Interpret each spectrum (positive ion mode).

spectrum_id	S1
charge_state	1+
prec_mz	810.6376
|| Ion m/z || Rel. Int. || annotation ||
|| 95.0856 || 8 || C7H11+ ||
|| 109.1013 || 5 || C8H13+ ||
|| 146.9823 || 17 ||  ||
|| 184.0738 || 33 || C5H15NO4P+ ||
|| 264.2694 || 22 || C18H34N+ ||
|| 337.2748 || 100 || C21H37O3+ ||
|| 339.2902 || 14 || C21H39O3+ ||
|| 362.2785 || 5 ||  ||
|| 365.3061 || 6 || C23H41O3+ ||
|| 376.3950 || 8 || C26H50N+ ||
|| 392.2936 || 5 || C20H43NO4P+ ||
|| 393.3374 || 8 || C25H45O3+ ||
|| 419.3533 || 26 || C27H47O3+ ||
|| 421.3688 || 6 || C27H49O3+ ||
|| 474.3722 || 20 || C26H53NO4P+ ||
|| 605.5469 || 6 ||  ||
|| 627.5305 || 10 ||  ||
|| 669.6202 || 7 || C45H81O3+ ||
ID: Tentative composition C47H89NO7P+. Estimated probability 0.59. It comes off at 63.6 min.

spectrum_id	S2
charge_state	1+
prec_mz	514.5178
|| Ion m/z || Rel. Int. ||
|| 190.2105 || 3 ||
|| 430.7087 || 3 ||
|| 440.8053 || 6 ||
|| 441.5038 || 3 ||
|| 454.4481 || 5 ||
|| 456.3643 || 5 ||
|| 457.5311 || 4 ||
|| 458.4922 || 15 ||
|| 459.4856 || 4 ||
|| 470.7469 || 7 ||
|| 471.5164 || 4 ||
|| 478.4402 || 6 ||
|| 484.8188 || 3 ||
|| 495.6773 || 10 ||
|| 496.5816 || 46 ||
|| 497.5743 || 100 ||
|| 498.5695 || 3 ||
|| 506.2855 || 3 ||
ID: Tentative composition C32H68NO3+. This scan alone may not settle the call. Much of the strong signal is not assigned to this ion. It comes off at 63.8 min.

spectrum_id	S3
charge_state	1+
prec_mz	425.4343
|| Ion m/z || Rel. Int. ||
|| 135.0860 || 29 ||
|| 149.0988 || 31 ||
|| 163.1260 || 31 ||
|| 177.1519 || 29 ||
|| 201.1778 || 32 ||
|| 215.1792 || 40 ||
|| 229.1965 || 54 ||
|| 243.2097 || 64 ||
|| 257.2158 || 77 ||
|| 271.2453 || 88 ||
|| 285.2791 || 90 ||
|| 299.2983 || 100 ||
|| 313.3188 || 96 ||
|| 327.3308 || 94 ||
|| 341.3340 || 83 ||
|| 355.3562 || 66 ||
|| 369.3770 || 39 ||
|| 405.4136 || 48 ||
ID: Tentative composition C28H57O2+. Much of the strong signal is not assigned to this ion. It comes off at 63.7 min.

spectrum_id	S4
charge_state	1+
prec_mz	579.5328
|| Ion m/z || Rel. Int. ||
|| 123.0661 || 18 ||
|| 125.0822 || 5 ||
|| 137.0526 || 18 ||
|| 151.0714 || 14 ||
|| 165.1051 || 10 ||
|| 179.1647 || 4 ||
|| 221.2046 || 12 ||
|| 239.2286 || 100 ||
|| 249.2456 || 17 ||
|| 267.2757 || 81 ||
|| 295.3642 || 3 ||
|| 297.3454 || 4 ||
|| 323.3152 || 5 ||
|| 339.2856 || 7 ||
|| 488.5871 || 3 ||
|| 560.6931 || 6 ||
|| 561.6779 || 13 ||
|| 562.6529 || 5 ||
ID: Ion formula C37H71O4+; adduct and structure open. This scan alone may not settle the call. It comes off at 63.3 min.

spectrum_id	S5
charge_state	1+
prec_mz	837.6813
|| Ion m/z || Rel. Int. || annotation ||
|| 146.9821 || 13 || C2H5NaO4P+ ||
|| 614.6245 || 3 ||  ||
|| 632.6353 || 2 ||  ||
|| 654.6165 || 100 || C42H81NNaO2+ ||
|| 778.6094 || 34 || C44H86NNaO6P+ (C3H9N lost) ||
|| 837.6847 || 4 || C47H95N2NaO6P+ (precursor) ||
ID: Likely the lipid SM 42:1;O2 (C47H95N2O6P, [M+Na]+). Estimated probability 0.83. It comes off at 63.3 min.

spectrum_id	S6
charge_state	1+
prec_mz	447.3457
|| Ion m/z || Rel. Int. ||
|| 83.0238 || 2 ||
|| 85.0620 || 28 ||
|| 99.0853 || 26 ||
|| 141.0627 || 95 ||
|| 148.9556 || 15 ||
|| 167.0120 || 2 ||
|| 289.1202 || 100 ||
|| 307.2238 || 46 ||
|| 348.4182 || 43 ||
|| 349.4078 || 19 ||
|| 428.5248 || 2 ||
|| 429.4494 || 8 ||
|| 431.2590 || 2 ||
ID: Tentative composition C28H47O4+. This scan alone may not settle the call. Much of the strong signal is not assigned to this ion. It comes off at 62.9 min.

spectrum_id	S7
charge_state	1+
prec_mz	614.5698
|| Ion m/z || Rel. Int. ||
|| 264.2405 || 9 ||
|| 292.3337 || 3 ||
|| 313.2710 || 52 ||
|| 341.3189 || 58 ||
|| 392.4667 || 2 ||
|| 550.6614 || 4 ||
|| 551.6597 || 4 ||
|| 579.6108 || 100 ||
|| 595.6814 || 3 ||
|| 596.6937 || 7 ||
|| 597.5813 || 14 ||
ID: Tentative composition C37H76NO5+. This scan alone may not settle the call. Much of the strong signal is not assigned to this ion. It comes off at 63.3 min.

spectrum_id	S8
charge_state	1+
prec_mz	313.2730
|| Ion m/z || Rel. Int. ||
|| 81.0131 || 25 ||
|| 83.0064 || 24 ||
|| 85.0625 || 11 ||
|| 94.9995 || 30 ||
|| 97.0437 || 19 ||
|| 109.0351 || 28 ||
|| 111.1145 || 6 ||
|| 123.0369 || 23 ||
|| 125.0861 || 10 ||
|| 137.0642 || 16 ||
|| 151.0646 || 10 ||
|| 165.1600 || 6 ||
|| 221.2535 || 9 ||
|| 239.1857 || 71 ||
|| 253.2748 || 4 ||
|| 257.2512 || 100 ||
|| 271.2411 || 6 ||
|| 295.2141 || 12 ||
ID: Tentative composition C19H37O3+. This scan alone may not settle the call. Much of the strong signal is not assigned to this ion. It comes off at 63.4 min.

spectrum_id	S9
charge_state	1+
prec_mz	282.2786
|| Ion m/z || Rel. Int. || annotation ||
|| 95.0855 || 7 || C7H11+ ||
|| 97.1012 || 13 || C7H13+ ||
|| 100.0758 || 6 || C5H10NO+ ||
|| 109.1013 || 7 || C8H13+ ||
|| 111.1170 || 9 || C8H15+ ||
|| 114.0916 || 10 || C6H12NO+ ||
|| 121.1015 || 7 || C9H13+ ||
|| 123.1171 || 5 || C9H15+ ||
|| 128.1073 || 9 || C7H14NO+ ||
|| 135.1172 || 11 || C10H15+ ||
|| 142.1231 || 6 || C8H16NO+ ||
|| 149.1329 || 10 || C11H17+ ||
|| 156.1387 || 5 || C9H18NO+ ||
|| 163.1486 || 7 ||  ||
|| 177.1643 || 5 ||  ||
|| 247.2428 || 35 || C18H31+ (H2O + NH3 lost) ||
|| 265.2533 || 31 || C18H33O+ (NH3 lost) ||
|| 282.2799 || 100 || C18H36NO+ (precursor) ||
ID: A weak lead: FA 18:1 amide, C18H35NO, [M+H]+. Estimated probability 0.61. It comes off at 63.1 min.

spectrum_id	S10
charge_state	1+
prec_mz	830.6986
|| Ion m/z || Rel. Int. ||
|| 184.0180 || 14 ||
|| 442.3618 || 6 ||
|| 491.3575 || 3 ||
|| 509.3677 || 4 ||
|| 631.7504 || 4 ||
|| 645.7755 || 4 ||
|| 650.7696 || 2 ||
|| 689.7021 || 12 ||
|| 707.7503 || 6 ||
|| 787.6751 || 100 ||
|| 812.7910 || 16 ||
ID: Tentative composition C48H94NO9+. The selected precursor is its M+2 isotope peak. It comes off at 62.7 min.

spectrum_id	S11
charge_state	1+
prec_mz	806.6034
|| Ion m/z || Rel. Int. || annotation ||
|| 95.0856 || 15 || C7H11+ ||
|| 109.1013 || 11 || C8H13+ ||
|| 120.9665 || 65 ||  ||
|| 121.1015 || 10 || C9H13+ ||
|| 135.1173 || 9 || C10H15+ ||
|| 145.9983 || 13 || C2H6NNaO3P+ ||
|| 164.0089 || 100 || C2H8NNaO4P+ ||
|| 184.0739 || 86 ||  ||
|| 185.0775 || 22 ||  ||
|| 186.0783 || 16 ||  ||
|| 361.3477 || 10 || C25H45O+ ||
|| 441.2391 || 17 ||  ||
|| 497.3018 || 13 ||  ||
|| 643.6044 || 29 || C43H79O3+ ||
|| 665.5861 || 40 ||  ||
|| 681.6379 || 10 ||  ||
|| 763.5630 || 74 || C43H81NaO7P+ (C2H5N lost) ||
|| 806.5997 || 11 || C45H86NNaO7P+ (precursor) ||
ID: Tentative composition C45H86NNaO7P+. Likely class: Glycerophospholipids. Estimated probability 0.65. It comes off at 63.1 min.

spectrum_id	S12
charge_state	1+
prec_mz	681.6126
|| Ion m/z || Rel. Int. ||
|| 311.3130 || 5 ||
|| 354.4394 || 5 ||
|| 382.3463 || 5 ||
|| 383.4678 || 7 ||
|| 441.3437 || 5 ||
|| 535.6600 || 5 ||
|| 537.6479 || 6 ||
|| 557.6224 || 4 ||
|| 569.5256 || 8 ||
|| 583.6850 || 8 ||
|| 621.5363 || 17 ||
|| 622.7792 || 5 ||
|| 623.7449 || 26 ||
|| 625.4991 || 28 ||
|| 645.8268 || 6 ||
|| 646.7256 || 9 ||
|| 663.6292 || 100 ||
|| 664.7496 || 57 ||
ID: Reads as inorganic or metal-containing ion. Estimated probability 0.65. It comes off at 63.7 min.

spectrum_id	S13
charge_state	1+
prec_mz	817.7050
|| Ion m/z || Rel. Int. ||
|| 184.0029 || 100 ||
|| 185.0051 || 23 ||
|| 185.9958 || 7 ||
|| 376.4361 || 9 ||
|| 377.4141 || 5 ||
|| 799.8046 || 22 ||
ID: Tentative composition C47H96N2O6P+. The selected precursor is its M+2 isotope peak. It comes off at 63.2 min.

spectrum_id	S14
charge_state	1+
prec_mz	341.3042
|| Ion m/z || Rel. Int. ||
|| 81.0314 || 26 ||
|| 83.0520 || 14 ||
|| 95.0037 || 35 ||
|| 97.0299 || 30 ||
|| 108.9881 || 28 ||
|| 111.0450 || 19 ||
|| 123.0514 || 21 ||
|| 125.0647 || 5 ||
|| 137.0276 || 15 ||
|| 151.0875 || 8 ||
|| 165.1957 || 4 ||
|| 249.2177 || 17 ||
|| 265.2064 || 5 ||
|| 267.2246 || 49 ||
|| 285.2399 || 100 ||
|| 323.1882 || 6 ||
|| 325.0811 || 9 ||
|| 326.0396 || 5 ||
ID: Tentative composition C21H41O3+. Much of the strong signal is not assigned to this ion. It comes off at 63.6 min.

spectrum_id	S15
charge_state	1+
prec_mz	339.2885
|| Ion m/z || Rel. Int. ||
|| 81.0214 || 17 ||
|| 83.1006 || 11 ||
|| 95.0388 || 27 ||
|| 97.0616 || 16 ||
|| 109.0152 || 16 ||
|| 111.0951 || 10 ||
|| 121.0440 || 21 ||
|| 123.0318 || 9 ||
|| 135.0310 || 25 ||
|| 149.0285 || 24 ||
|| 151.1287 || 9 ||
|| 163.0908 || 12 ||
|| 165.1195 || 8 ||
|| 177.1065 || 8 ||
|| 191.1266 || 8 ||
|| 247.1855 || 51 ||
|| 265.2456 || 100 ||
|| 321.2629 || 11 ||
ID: Tentative composition C21H39O3+. This scan alone may not settle the call. Much of the strong signal is not assigned to this ion. It comes off at 63.4 min.

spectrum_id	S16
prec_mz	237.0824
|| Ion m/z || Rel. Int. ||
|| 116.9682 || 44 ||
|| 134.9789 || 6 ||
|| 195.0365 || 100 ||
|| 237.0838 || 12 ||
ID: Probably not a sample metabolite as such: calcium adduct ion, CaC8H21O3S+. Estimated probability 0.93. It comes off at 63.1 min.

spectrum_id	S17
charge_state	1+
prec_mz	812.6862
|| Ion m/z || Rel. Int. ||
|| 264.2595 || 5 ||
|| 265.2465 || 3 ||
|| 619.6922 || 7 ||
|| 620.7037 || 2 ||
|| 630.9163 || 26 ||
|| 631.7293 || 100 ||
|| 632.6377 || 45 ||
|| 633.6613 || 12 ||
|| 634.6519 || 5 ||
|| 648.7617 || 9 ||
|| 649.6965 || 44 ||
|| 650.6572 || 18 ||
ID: Tentative composition C48H92NO8+. The selected precursor is its M+2 isotope peak. It comes off at 62.8 min.

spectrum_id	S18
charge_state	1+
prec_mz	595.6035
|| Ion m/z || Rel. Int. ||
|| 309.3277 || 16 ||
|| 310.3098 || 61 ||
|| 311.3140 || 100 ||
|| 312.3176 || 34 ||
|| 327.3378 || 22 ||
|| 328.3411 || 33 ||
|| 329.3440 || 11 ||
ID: Tentative composition C38H77N2O2+. The selected precursor is its M+2 isotope peak. It comes off at 62.7 min.

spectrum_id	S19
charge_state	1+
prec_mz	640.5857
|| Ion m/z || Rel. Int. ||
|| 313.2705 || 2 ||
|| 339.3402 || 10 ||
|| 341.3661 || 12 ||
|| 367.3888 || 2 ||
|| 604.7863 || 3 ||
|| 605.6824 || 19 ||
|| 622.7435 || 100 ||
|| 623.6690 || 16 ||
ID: Tentative composition C39H78NO5+. Much of the strong signal is not assigned to this ion. It comes off at 63.4 min.

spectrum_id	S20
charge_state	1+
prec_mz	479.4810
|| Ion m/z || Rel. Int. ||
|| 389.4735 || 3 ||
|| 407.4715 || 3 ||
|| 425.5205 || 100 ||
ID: Tentative composition C32H63O2+. This scan alone may not settle the call. Much of the strong signal is not assigned to this ion. It comes off at 63.7 min.

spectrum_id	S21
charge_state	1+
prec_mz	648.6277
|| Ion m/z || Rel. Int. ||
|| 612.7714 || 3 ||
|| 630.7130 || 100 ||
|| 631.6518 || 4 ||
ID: Ion formula C42H82NO3+; adduct and structure open. This scan alone may not settle the call. Much of the strong signal is not assigned to this ion. It comes off at 63.7 min.

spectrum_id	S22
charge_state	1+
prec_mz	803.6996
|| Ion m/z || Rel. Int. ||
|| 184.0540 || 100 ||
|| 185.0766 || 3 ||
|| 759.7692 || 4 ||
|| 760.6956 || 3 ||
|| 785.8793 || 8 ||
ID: Ion formula C46H96N2O6P+; adduct and structure open. This scan alone may not settle the call. It comes off at 63.0 min.

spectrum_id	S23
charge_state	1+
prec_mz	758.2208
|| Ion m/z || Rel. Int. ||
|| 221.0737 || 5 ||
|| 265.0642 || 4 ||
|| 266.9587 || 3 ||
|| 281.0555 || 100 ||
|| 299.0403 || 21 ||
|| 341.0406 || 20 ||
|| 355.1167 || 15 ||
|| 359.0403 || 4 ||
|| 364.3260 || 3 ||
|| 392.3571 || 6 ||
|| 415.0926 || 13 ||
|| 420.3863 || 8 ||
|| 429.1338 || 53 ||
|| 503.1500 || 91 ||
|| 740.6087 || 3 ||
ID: Reads as siloxane background ion. This scan alone may not settle the call. Estimated probability 0.93. It comes off at 63.6 min.

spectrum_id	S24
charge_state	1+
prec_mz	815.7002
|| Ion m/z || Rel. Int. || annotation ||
|| 183.9925 || 100 || C7H5O4P+• ||
|| 185.0042 || 4 ||  ||
|| 630.6749 || 3 ||  ||
|| 674.7014 || 16 ||  ||
|| 691.7843 || 3 ||  ||
|| 797.7303 || 11 ||  ||
ID: A weak lead: SM 42:1;O2, C47H95N2O6P, [M+H]+. This scan alone may not settle the call. Estimated probability 0.60. It comes off at 63.0 min.

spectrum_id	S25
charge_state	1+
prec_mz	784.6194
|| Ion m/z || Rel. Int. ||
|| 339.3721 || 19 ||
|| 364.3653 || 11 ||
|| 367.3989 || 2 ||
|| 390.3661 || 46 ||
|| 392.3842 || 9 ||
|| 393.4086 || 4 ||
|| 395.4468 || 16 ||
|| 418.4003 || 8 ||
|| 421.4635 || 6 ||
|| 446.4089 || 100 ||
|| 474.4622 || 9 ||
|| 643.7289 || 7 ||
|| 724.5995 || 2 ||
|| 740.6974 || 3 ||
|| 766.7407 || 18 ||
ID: Ion formula C45H87NO7P+; adduct and structure open. This scan alone may not settle the call. It comes off at 63.0 min.

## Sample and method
Organism: Homo sapiens
Acquired on: LTQ Orbitrap Velos
Time: 12 hours
Material: Calu-3 2B4 cells
Treatment: MERS-CoV delta4b mutant infection
Method: lipidomics, positive mode
Data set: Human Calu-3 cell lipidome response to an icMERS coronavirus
